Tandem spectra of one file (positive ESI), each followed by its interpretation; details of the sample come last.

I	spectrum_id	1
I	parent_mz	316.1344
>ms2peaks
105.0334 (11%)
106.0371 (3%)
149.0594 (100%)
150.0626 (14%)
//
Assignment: Candidate ion formulas, none certain: C21H18NO2+ 0.09. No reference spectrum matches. Elutes at 196 s.

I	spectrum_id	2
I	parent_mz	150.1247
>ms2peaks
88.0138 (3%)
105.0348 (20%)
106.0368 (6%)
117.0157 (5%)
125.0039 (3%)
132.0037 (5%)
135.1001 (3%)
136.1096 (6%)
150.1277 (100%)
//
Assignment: Ion formula probably C10H16N+. Elutes at 206 s.

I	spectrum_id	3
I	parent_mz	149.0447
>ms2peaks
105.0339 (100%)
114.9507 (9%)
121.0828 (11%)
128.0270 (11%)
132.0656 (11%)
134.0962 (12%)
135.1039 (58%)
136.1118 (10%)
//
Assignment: No formula scored well. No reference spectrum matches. Elutes at 238 s.

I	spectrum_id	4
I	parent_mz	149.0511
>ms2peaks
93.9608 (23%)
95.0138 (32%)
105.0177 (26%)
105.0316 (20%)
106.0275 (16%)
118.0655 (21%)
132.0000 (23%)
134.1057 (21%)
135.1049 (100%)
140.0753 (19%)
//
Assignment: No formula scored well. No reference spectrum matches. Elutes at 290 s.

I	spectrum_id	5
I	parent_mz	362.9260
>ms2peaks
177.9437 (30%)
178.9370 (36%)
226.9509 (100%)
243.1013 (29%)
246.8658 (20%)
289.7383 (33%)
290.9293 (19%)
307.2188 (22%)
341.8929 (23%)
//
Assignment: Likely inorganic or metal-containing ion. Elutes at 409 s.

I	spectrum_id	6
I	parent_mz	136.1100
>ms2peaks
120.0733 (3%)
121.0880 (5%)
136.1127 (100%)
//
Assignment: Ion formula probably C9H14N+. Elutes at 462 s.
Assigned peaks: m/z 121.0880 C8H11N+•; m/z 136.1127 C9H14N+ (precursor)

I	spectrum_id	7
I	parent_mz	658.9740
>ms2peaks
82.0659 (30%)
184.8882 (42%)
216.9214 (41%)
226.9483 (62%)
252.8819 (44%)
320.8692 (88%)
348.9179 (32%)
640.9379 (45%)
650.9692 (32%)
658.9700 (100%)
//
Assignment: Likely inorganic or metal-containing ion. Elutes at 513 s.

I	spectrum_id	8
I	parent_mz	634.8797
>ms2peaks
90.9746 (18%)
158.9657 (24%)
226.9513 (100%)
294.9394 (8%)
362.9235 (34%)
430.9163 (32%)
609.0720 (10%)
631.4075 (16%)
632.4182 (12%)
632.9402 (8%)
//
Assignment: Likely inorganic or metal-containing ion. Elutes at 573 s.

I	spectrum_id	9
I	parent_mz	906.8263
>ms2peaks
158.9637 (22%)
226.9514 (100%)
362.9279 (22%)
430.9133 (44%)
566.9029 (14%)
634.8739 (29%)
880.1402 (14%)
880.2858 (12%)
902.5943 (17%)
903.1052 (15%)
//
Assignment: No formula scored well. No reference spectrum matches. Elutes at 605 s.

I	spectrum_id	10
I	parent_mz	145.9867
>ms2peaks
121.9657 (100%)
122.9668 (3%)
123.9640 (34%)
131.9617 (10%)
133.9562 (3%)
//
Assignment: Likely inorganic or metal-containing ion. Elutes at 648 s.

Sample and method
Instrument: maXis
Run type: blank
Study: Danone fermentation study
